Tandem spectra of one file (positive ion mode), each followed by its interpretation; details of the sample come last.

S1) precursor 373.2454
86.0966: 1000 C5H12N+ / 147.0766: 610 C5H11N2O3+ / 130.0501: 304 C5H8NO3+ / 199.1807: 227 C11H23N2O+ (C6H10N2O4 lost) / 70.0655: 145 C4H8N+ / 84.0809: 130 C5H10N+ / 147.1133: 129 C6H15N2O2+ / 84.0447: 116 C4H6NO+ / 129.1025: 113 C6H13N2O+ / 130.0864: 99 C6H12NO2+
Identity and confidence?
Tentatively Ile-Ile-Gln, CCC(C)C(N)C(=O)NC(C(=O)NC(CCC(N)=O)C(=O)O)C(C)CC or a related isomer (C17H32N4O5, [M+H]+). Retention 50 s.
Possible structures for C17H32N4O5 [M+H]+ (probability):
- 0.12 Ile-Ile-Gln, CCC(C)C(N)C(=O)NC(C(=O)NC(CCC(N)=O)C(=O)O)C(C)CC
- 0.04 Ile-Leu-Gln, CCC(C)C(N)C(=O)NC(CC(C)C)C(=O)NC(CCC(N)=O)C(=O)O
- 0.03 Leu-Leu-Gln, CC(C)CC(N)C(=O)NC(CC(C)C)C(=O)NC(CCC(N)=O)C(=O)O
- 0.81 other

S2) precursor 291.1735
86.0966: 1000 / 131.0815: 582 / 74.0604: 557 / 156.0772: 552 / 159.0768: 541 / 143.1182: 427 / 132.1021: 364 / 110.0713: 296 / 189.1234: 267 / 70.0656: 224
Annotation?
By mass alone: 131.0815 C5H11N2O2+, 86.0966 C5H12N+, 74.0604 C3H8NO+, 70.0656 C4H8N+. Often a marker: 86.0966 (leucine or isoleucine immonium), 70.0656 (proline immonium); isomers are possible. Ranked ion formulas (unconfirmed): C13H27N2O3S+ (score 0.14, explains 87%). Retention 55 s.

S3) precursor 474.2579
86.0966: 1000 C5H12N+ / 70.0655: 729 C4H8N+ / 72.0812: 527 C4H10N+ / 345.1303: 278 C14H21N2O8+ (C6H15N3 lost) / 84.0446: 151 C4H6NO+ / 157.1336: 138 C8H17N2O+ / 136.0760: 138 C8H10NO+ / 217.1192: 122 C9H17N2O4+ / 110.0717: 114 C5H8N3+ / 84.0809: 100 C5H10N+
What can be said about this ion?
Ion C20H36N5O8+, likely [M+H]+ of C20H35N5O8; structure open. Retention 57 s.

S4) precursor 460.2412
86.0966: 1000 C5H12N+ / 72.0813: 194 C4H10N+ / 133.0609: 156 C4H9N2O3+ / 84.0446: 147 C4H6NO+ / 203.1399: 117 C9H19N2O3+ / 70.0654: 114 C4H8N+ / 187.1078: 107 C8H15N2O3+ / 129.0660: 101 C5H9N2O2+ / 244.0934: 90 C9H14N3O5+ / 231.0982: 85 C9H15N2O5+
Best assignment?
Ion C19H34N5O8+, likely [M+H]+ of C19H33N5O8; structure open. Retention 57 s.

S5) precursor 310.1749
310.1739: 1000 C13H25N3NaO4+ (precursor) / 86.0965: 929 C5H12N+ / 211.1056: 679 C8H16N2NaO3+ (C5H9NO lost) / 120.0811: 563 C8H10N+ (C5H15N2NaO4 lost) / 84.0810: 500 C5H10N+ / 70.0654: 451 C4H8N+ / 72.0810: 439 C4H10N+ / 166.0865: 325 C9H12NO2+ (C4H13N2NaO2 lost) / 130.0865: 325 C6H12NO2+ (C7H13N2NaO2 lost) / 121.0843: 273
Identity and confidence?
Ion C13H25N3NaO4+, likely [M+Na]+ of C13H25N3O4; structure open. Retention 58 s.

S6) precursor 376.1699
86.0966: 1000 C5H12N+ / 217.0825: 840 C8H13N2O5+ (C7H13NO3 lost) / 70.0655: 602 C4H8N+ / 181.0611: 527 C8H9N2O3+ (C7H17NO5 lost) / 72.0811: 487 C4H10N+ / 245.0774: 451 C9H13N2O6+ (C6H13NO2 lost) / 84.0445: 395 C4H6NO+ / 132.1021: 381 C6H14NO2+ / 102.0550: 284 C4H8NO2+ / 120.0810: 261 C8H10N+
Annotation?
Ion C15H26N3O8+, likely [M+H]+ of C15H25N3O8; structure open. Retention 58 s.
Possible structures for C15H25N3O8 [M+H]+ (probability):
- 0.12 Asp-Glu-Ile, CCC(C)C(NC(=O)C(CCC(=O)O)NC(=O)C(N)CC(=O)O)C(=O)O
- 0.10 Asp-Glu-Leu, CC(C)CC(NC(=O)C(CCC(=O)O)NC(=O)C(N)CC(=O)O)C(=O)O
- 0.03 Glu-Asp-Leu, CC(C)CC(NC(=O)C(CC(=O)O)NC(=O)C(N)CCC(=O)O)C(=O)O
- 0.75 other

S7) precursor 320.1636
72.0811: 1000 C4H10N+ / 143.1182: 721 C7H15N2O+ (C6H11NO3S lost) / 86.0965: 692 C5H12N+ / 70.0655: 513 C4H8N+ / 150.0581: 364 C5H12NO2S+ (C8H14N2O2 lost) / 104.0528: 321 C4H10NS+ / 148.0606: 307 C5H10NO4+ (C8H16N2S lost) / 171.1131: 300 C8H15N2O2+ (C5H11NO2S lost) / 120.0808: 213 C8H10N+ / 84.0810: 211 C5H10N+
Best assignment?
Ion C13H26N3O4S+, likely [M+H]+ of C13H25N3O4S; structure open. Retention 58 s.
Possible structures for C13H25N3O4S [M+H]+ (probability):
- 0.28 Val-Ala-Met, CSCCC(NC(=O)C(C)NC(=O)C(N)C(C)C)C(=O)O
- 0.72 other

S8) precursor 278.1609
242.1389: 1000 C12H20NO4+ (2 H2O lost) / 84.0809: 635 C5H10N+ (C7H14O6 lost) / 86.0963: 517 C5H12N+ (C7H12O6 lost) / 70.0656: 489 C4H8N+ / 260.1497: 473 C12H22NO5+ (H2O lost) / 72.0811: 309 C4H10N+ / 107.0493: 246 C7H7O+ (C5H17NO5 lost) / 120.0809: 240 C8H10N+ (C4H14O6 lost) / 110.0714: 146 / 200.1284: 146 C10H18NO3+ (C2H6O3 lost)
Best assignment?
Tentative composition C12H24NO6+. This ion alone may not settle the call. Retention 60 s.

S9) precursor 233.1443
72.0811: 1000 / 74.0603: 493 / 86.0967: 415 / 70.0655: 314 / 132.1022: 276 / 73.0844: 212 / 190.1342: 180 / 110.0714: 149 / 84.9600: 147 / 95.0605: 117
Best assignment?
By mass alone: 86.0967 C5H12N+, 74.0603 C3H8NO+, 72.0811 C4H10N+, 70.0655 C4H8N+. Often a marker: 86.0967 (leucine or isoleucine immonium), 70.0655 (proline immonium); isomers are possible. Retention 60 s.

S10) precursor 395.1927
72.0812: 1000 C4H10N+ / 120.0810: 444 C8H10N+ / 86.0967: 311 C5H12N+ / 214.1192: 216 C9H16N3O3+ (C9H11NO3 lost) / 84.0809: 176 C5H10N+ / 70.0655: 172 C4H8N+ / 186.1238: 134 C8H16N3O2+ / 221.1285: 128 C12H17N2O2+ (C6H10N2O4 lost) / 169.0975: 78 C8H13N2O2+ / 129.1026: 78 C6H13N2O+
Annotation?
Tentatively Asn-Val-Tyr, CC(C)C(NC(=O)C(N)CC(N)=O)C(=O)NC(Cc1ccc(O)cc1)C(=O)O or a related isomer (C18H26N4O6, [M+H]+). Retention 60 s.
Possible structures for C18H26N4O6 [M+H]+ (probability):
- 0.51 Asn-Val-Tyr, CC(C)C(NC(=O)C(N)CC(N)=O)C(=O)NC(Cc1ccc(O)cc1)C(=O)O
- 0.04 Val-Asn-Tyr, CC(C)C(N)C(=O)NC(CC(N)=O)C(=O)NC(Cc1ccc(O)cc1)C(=O)O
- 0.45 other

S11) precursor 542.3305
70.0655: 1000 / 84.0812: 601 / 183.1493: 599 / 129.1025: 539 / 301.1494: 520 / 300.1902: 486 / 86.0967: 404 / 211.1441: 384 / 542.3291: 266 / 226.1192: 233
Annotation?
By mass alone: 86.0967 C5H12N+, 84.0812 C5H10N+, 70.0655 C4H8N+. Often a marker: 86.0967 (leucine or isoleucine immonium), 84.0812 (lysine or pipecolate immonium), 70.0655 (proline immonium); isomers are possible. Retention 63 s.

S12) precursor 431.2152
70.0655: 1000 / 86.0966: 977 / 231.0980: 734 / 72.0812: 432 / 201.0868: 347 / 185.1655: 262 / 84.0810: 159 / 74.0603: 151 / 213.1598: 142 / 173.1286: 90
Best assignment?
By mass alone: 86.0966 C5H12N+, 84.0810 C5H10N+, 74.0603 C3H8NO+, 72.0812 C4H10N+, 70.0655 C4H8N+. Often a marker: 86.0966 (leucine or isoleucine immonium), 84.0810 (lysine or pipecolate immonium), 70.0655 (proline immonium); isomers are possible. Retention 63 s.

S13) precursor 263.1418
86.0966: 1000 C5H12N+ (C6H11NO3S lost) / 70.0655: 379 C4H8N+ (C7H15NO3S lost) / 150.0587: 175 C5H12NO2S+ (C6H11NO lost) / 263.1400: 95 C11H23N2O3S+ (precursor) / 72.0811: 51 C4H10N+ (C7H13NO3S lost) / 84.0809: 49 C5H10N+ (C6H13NO3S lost) / 133.0320: 43 C5H9O2S+ (C6H14N2O lost)
Which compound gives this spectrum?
Ion C11H23N2O3S+, likely [M+H]+ of C11H22N2O3S; structure open. Retention 68 s.
Possible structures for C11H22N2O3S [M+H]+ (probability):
- 0.17 Leu-met, CSCCC(NC(=O)C(N)CC(C)C)C(=O)O
- 0.07 H-Ile-Met-OH, CCC(C)C(N)C(=O)NC(CCSC)C(=O)O
- 0.76 other

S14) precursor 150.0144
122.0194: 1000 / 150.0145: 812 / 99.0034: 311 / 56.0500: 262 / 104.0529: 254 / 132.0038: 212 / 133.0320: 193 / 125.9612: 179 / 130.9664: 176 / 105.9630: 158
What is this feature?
Neutral losses: H2O to 132.0038, CO to 122.0194. Retention 68 s.

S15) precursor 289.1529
72.0811: 1000 C4H10N+ / 86.0967: 811 C5H12N+ / 70.0655: 794 C4H8N+ / 143.1180: 661 C7H15N2O+ (C7H7NaO2 lost) / 84.0809: 646 C5H10N+ / 129.1024: 486 C6H13N2O+ (C8H9NaO2 lost) / 130.0863: 370 C6H12NO2+ (C8H10NNaO lost) / 147.1131: 337 C6H15N2O2+ (C8H7NaO lost) / 120.0809: 328 C8H10N+ (C6H12NNaO3 lost) / 90.9769: 286
What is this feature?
[M+Na]+ of C14H22N2O3; best candidate, uncertain: COc1cc(CCC(=O)NCCCCN)ccc1O. This ion alone may not settle the call. Retention 72 s.

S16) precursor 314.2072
215.1395: 1000 C10H19N2O3+ (C5H9NO lost) / 70.0655: 817 C4H8N+ / 314.2069: 345 C15H28N3O4+ (precursor) / 72.0811: 295 C4H10N+ / 114.0664: 293 C4H8N3O+ / 169.1341: 266 C9H17N2O+ (C6H11NO3 lost) / 197.1287: 248 C10H17N2O2+ (C5H11NO2 lost) / 86.0966: 131 C5H12N+ / 84.0810: 99 C5H10N+ / 149.0600: 80 C9H9O2+ (C6H19N3O2 lost)
Best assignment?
Ion C15H28N3O4+, likely [M+H]+ of C15H27N3O4; structure open. Retention 72 s.

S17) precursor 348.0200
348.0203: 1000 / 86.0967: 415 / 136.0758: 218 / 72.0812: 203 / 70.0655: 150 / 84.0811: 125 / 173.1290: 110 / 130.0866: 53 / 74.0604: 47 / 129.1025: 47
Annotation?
The ion is C11H11N5NaO3S2+. This ion alone may not settle the call. Retention 74 s.

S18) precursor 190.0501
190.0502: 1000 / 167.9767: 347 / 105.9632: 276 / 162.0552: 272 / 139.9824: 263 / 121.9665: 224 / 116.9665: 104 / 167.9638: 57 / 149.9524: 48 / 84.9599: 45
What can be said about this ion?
The ion is C10H8NO3+. Retention 77 s.

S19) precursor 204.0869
126.0551: 1000 C6H8NO2+ (C2H6O3 lost) / 138.0552: 798 C7H8NO2+ (CH6O3 lost) / 188.0706: 634 / 84.0446: 572 C4H6NO+ (C4H8O4 lost) / 86.0965: 507 C5H12N+ (C3H2O5 lost) / 146.0604: 448 / 144.0656: 396 C6H10NO3+ (C2H4O2 lost) / 163.9408: 351 / 60.0449: 290 C2H6NO+ (C6H8O4 lost) / 181.9509: 288
Annotation?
Tentatively N-acetylglucosamine, CC(=O)NC1C(O)OC(CO)C(O)C1O or a related isomer (C8H15NO6, [M+H-H2O]+). Retention 78 s.
Possible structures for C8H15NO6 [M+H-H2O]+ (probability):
- 0.41 N-acetylglucosamine, CC(=O)NC1C(O)OC(CO)C(O)C1O
- 0.04 N-Acetyl-D-Mannosamine, CC(=O)NC(C=O)C(O)C(O)C(O)CO
- 0.03 CC(=O)NC1C(O)C(O)OC(CO)C1O
- 0.52 other

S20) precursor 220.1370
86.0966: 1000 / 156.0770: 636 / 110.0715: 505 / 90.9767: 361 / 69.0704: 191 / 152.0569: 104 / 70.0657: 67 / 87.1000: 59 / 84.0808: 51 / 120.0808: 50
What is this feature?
By mass alone: 86.0966 C5H12N+, 84.0808 C5H10N+, 70.0657 C4H8N+, 69.0704 C5H9+. Often a marker: 86.0966 (leucine or isoleucine immonium); isomers are possible. Retention 81 s.

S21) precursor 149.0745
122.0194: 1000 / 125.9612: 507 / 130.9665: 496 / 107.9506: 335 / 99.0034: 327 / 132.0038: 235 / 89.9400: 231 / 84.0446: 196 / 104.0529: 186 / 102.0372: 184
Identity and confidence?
Tentative composition C5H13N2OS+. The call may need more than this one scan. Much of the strong signal is not assigned to this ion. Retention 85 s.

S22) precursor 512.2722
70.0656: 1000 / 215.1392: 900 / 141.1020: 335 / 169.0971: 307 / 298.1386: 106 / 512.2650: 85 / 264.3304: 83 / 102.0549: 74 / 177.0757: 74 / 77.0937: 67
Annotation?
By mass alone: 102.0549 C4H8NO2+, 70.0656 C4H8N+. Often a marker: 70.0656 (proline immonium); isomers are possible. Retention 87 s.

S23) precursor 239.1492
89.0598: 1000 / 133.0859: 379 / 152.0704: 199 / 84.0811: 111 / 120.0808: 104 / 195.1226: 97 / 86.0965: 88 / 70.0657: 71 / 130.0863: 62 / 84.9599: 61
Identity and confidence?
By mass alone: 120.0808 C8H10N+, 89.0598 C4H9O2+, 86.0965 C5H12N+, 84.0811 C5H10N+, 70.0657 C4H8N+. Often a marker: 89.0598 (polyethylene glycol unit); isomers are possible. Retention 88 s.

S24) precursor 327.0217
261.0077: 1000 / 233.0132: 697 C9H5N4O2S+ (C2H6O2S lost) / 309.0099: 623 C11H9N4O3S2+ (H2O lost) / 247.1191: 259 / 308.0266: 253 / 233.0368: 225 C11H9N2O2S+ (H2N2O2S lost) / 261.0320: 155 / 70.0655: 113 / 262.0108: 109 / 162.0123: 95 C7H4N3S+ (C4H7NO4S lost)
Identity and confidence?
Tentative composition C11H11N4O4S2+. Retention 91 s.
Possible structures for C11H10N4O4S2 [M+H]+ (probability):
- 0.24 Hirudonucleodisulfide b, CSc1c(C(O)CO)sc2nc3[nH]c(=O)[nH]c(=O)c3nc12
- 0.76 other

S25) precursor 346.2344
86.0966: 1000 C5H12N+ / 199.1807: 341 C11H23N2O+ (C5H9NO4 lost) / 227.1758: 140 C12H23N2O2+ (C4H9NO3 lost) / 72.0811: 136 C4H10N+ / 70.0656: 121 C4H8N+ / 215.1396: 66 C10H19N2O3+ (C6H13NO2 lost) / 247.1104: 66 / 129.1025: 64 C6H13N2O+ / 84.0810: 49 C5H10N+ / 233.1497: 48 C10H21N2O4+ (C6H11NO lost)
What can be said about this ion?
Tentatively Leu-Leu-Thr, CC(C)CC(N)C(=O)NC(CC(C)C)C(=O)NC(C(=O)O)C(C)O or a related isomer (C16H31N3O5, [M+H]+). Retention 92 s.

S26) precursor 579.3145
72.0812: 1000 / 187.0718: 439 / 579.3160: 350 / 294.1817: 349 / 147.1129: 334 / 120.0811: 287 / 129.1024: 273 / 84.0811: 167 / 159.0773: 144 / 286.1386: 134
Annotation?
By mass alone: 147.1129 C6H15N2O2+, 120.0811 C8H10N+, 84.0811 C5H10N+, 72.0812 C4H10N+. Often a marker: 120.0811 (phenylalanine immonium), 84.0811 (lysine or pipecolate immonium); isomers are possible. Retention 94 s.

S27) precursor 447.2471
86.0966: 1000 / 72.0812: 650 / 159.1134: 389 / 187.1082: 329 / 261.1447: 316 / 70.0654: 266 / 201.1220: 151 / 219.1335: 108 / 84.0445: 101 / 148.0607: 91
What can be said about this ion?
By mass alone: 86.0966 C5H12N+, 84.0445 C4H6NO+, 72.0812 C4H10N+, 70.0654 C4H8N+. Often a marker: 86.0966 (leucine or isoleucine immonium), 70.0654 (proline immonium); isomers are possible. Retention 97 s.

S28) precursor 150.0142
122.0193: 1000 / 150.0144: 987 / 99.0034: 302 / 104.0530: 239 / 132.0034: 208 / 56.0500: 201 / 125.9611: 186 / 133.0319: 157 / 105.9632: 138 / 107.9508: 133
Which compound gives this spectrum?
Neutral losses: H2O to 132.0034, CO to 122.0193. Retention 99 s.

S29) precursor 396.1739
203.1023: 1000 C8H15N2O4+ (C10H11NO3 lost) / 140.0703: 694 C7H10NO2+ / 231.0974: 575 C9H15N2O5+ (C9H11NO2 lost) / 136.0753: 562 C8H10NO+ / 120.0808: 508 C8H10N+ / 74.0603: 446 C3H8NO+ / 86.0966: 416 C5H12N+ / 168.0657: 388 C8H10NO3+ / 166.0867: 324 C9H12NO2+ / 251.1016: 297 C12H15N2O4+ (C6H11NO3 lost)
What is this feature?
Tentatively Thr-Glu-Phe, CC(O)C(N)C(=O)NC(CCC(=O)O)C(=O)NC(Cc1ccccc1)C(=O)O or a related isomer (C18H25N3O7, [M+H]+). Retention 99 s.
Possible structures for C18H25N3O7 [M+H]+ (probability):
- 0.52 Thr-Glu-Phe, CC(O)C(N)C(=O)NC(CCC(=O)O)C(=O)NC(Cc1ccccc1)C(=O)O
- 0.06 Glu-Thr-Phe, CC(O)C(NC(=O)C(N)CCC(=O)O)C(=O)NC(Cc1ccccc1)C(=O)O
- 0.42 other

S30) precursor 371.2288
70.0655: 1000 C4H8N+ / 86.0966: 620 C5H12N+ / 229.1557: 459 C11H21N2O3+ (C6H10N2O2 lost) / 72.0810: 453 C4H10N+ / 84.0809: 388 C5H10N+ / 110.0713: 321 C5H8N3+ / 129.1026: 139 C6H13N2O+ / 127.0870: 133 C6H11N2O+ / 116.0708: 122 C5H10NO2+ / 87.0555: 115 C3H7N2O+
Annotation?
The ion is C17H31N4O5+. A better scan would help confirm this. Retention 100 s.
Possible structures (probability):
- 0.04 Glu-Lys-Leu, CC(C)CC(NC(=O)C(CCCCN)NC(=O)C(N)CCC(=O)O)C(=O)O as [M+H-H2O]+
- 0.03 CC(C)CC(NC(=O)C(CCCCN)NC(=O)C1CCC(=O)N1)C(=O)O as [M+H]+ (in silico)
- 0.03 Glu-Lys-Ile, CCC(C)C(NC(=O)C(CCCCN)NC(=O)C(N)CCC(=O)O)C(=O)O as [M+H-H2O]+
- 0.90 other

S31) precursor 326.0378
326.0374: 1000 C11H12N5O3S2+ (precursor) / 70.0655: 873 C4H8N+ / 86.0966: 793 / 308.0269: 671 C11H10N5O2S2+ (H2O lost) / 233.0367: 601 / 261.0321: 478 C10H7N5O2S+• / 280.1657: 421 / 261.0073: 370 / 233.0128: 345 C9H5N4O2S+ (C2H7NOS lost) / 120.0809: 328 C8H10N+
What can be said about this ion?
Ion C11H12N5O3S2+, likely [M+H]+ of C11H11N5O3S2; structure open. Retention 103 s.
Possible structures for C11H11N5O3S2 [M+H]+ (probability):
- 0.48 Urothion, CSc1c(C(O)CO)sc2nc3nc(N)[nH]c(=O)c3nc12
- 0.52 other

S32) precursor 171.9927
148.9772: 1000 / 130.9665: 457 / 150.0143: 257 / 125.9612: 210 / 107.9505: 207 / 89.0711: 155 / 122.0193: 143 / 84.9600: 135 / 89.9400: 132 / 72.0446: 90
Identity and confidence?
Reads as inorganic or metal-containing ion. Retention 103 s.

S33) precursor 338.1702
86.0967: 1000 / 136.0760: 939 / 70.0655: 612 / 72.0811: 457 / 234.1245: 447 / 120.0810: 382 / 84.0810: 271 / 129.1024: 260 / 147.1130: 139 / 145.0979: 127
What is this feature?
By mass alone: 120.0810 C8H10N+, 86.0967 C5H12N+, 84.0810 C5H10N+, 72.0811 C4H10N+, 70.0655 C4H8N+. Often a marker: 120.0810 (phenylalanine immonium), 86.0967 (leucine or isoleucine immonium), 84.0810 (lysine or pipecolate immonium); isomers are possible. Ranked ion formulas (unconfirmed): C16H24N3O5+ (score 0.47, explains 94%). Retention 104 s.

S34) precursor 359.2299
86.0966: 1000 C5H12N+ / 72.0812: 331 C4H10N+ / 132.1020: 263 C6H14NO2+ / 182.1291: 214 C9H16N3O+ (C7H15NO4 lost) / 70.0655: 195 C4H8N+ / 183.1137: 194 C9H15N2O2+ (C7H16N2O3 lost) / 129.1026: 168 C6H13N2O+ / 200.1400: 147 C9H18N3O2+ (C7H13NO3 lost) / 341.2187: 134 C16H29N4O4+ (H2O lost) / 199.1808: 127 C11H23N2O+ (C5H8N2O4 lost)
Best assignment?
Tentatively Gln-Val-Leu, CC(C)CC(NC(=O)C(NC(=O)C(N)CCC(N)=O)C(C)C)C(=O)O or a related isomer (C16H30N4O5, [M+H]+). Retention 104 s.
Possible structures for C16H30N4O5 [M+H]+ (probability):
- 0.33 Gln-Val-Leu, CC(C)CC(NC(=O)C(NC(=O)C(N)CCC(N)=O)C(C)C)C(=O)O
- 0.12 Gln-Val-Ile, CCC(C)C(NC(=O)C(NC(=O)C(N)CCC(N)=O)C(C)C)C(=O)O
- 0.55 other
